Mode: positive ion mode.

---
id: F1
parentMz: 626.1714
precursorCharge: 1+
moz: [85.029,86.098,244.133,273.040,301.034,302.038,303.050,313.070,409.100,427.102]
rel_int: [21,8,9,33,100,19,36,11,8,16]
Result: Tentative composition C27H32NO16+. It comes off at 153 s.
Peak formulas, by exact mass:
  85.029 C4H5O2+
  244.133 C15H18NO2+
  273.040 C14H9O6+
  301.034 C15H9O7+
  303.050 C15H11O7+
  313.070 C17H13O6+
  409.100 C15H21O13+
  427.102 C22H19O9+ loss of C5H13NO7

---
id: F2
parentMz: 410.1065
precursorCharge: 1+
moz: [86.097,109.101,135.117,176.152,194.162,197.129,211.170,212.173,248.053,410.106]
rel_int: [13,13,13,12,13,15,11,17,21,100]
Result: Likely formula C16H21NO10 ([M+Na]+, ion C16H21NNaO10+). This scan alone may not settle the call. It comes off at 137 s.
Peak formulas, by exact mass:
  86.097 C5H12N+
  109.101 C8H13+
  135.117 C10H15+
  248.053 C10H11NNaO5+ loss of C6H10O5
  410.106 C16H21NNaO10+ precursor

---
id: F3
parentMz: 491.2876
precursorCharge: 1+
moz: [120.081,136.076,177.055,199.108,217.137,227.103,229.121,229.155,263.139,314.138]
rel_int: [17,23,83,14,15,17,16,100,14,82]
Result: Tentative composition C25H39N4O6+. It comes off at 147 s.
Ranked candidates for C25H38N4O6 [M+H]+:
  tyrosyl-l-valyl-l-prolyl-l-leucine, CC(C)CC(NC(=O)C1CCCN1C(=O)C(NC(=O)C(N)Cc1ccc(O)cc1)C(C)C)C(=O)O: 0.31
  other: 0.69
Peak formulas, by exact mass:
  120.081 C8H10N+
  136.076 C8H10NO+
  177.055 C10H9O3+
  199.108 C9H15N2O3+
  227.103 C10H15N2O4+
  229.155 C11H21N2O3+
  263.139 C14H19N2O3+
  314.138 C18H20NO4+ loss of C7H19N3O2

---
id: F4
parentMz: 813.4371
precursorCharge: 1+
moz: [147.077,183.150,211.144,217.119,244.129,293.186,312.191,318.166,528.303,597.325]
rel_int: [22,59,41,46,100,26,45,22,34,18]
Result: Likely formula C36H60N8O13 ([M+H]+, ion C36H61N8O13+). It comes off at 131 s.
Peak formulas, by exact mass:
  147.077 C5H11N2O3+
  183.150 C10H19N2O+
  211.144 C11H19N2O2+
  293.186 C16H25N2O3+
  312.191 C15H26N3O4+

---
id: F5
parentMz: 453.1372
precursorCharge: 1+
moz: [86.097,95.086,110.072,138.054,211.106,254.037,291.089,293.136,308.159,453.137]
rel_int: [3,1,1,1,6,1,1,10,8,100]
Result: Low-mass fragments fit 95.086 C7H11+, 86.097 C5H12N+. No confident formula. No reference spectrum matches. It comes off at 137 s.

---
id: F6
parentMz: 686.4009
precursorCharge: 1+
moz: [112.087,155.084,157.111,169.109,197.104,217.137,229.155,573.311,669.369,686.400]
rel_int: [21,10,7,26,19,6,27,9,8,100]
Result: [M+H]+ of C33H51N9O7; a weak lead is CCC(C)C(NC(=O)C1CCCN1C(=O)C(Cc1ccccc1)NC(=O)C1CCCN1C(=O)CNC(=O)C(N)CCCNC(=N)N)C(=O)O or something close to it. Class: Polypeptides. It comes off at 157 s.
Ranked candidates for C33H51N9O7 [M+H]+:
  CCC(C)C(NC(=O)C1CCCN1C(=O)C(Cc1ccccc1)NC(=O)C1CCCN1C(=O)CNC(=O)C(N)CCCNC(=N)N)C(=O)O: 0.65
  other: 0.35
Peak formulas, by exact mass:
  112.087 C5H10N3+
  169.109 C7H13N4O+
  197.104 C8H13N4O2+
  229.155 C11H21N2O3+
  669.369 C33H49N8O7+ loss of NH3
  686.400 C33H52N9O7+ precursor

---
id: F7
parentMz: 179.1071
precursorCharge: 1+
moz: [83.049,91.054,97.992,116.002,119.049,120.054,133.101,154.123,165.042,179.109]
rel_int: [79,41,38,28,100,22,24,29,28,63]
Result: Likely formula C11H14O2 ([M+H]+, ion C11H15O2+). It comes off at 155 s.
Peak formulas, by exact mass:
  83.049 C5H7O+ loss of C6H8O
  91.054 C7H7+ loss of C4H8O2
  119.049 C8H7O+ loss of C3H8O
  133.101 C10H13+ loss of CH2O2

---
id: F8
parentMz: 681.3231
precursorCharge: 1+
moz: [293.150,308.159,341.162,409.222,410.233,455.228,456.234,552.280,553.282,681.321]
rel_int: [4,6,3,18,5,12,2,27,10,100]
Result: Likely CC(NC(=O)C(N)C(C)C)C(=O)N1CCCC1C(=O)NC(Cc1ccccc1)C(=O)N1CCCC1C(=O)NC(CCC(=O)O)C(=O)O or a close isomer (C32H46N6O9, [M+Na]+). Class: Carboxylic acids and derivatives. Another ion of the same compound would help confirm this. It comes off at 143 s.
Peak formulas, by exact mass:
  552.280 C27H39N5NaO6+ loss of C5H7NO3
  681.321 C32H46N6NaO9+ precursor

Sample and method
Sample origin: Zea mays
Mass spectrometer: Q-Exactive
Preparation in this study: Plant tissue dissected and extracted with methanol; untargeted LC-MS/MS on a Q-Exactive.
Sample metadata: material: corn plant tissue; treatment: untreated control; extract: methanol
Title: Corn-Bacillus Interaction V
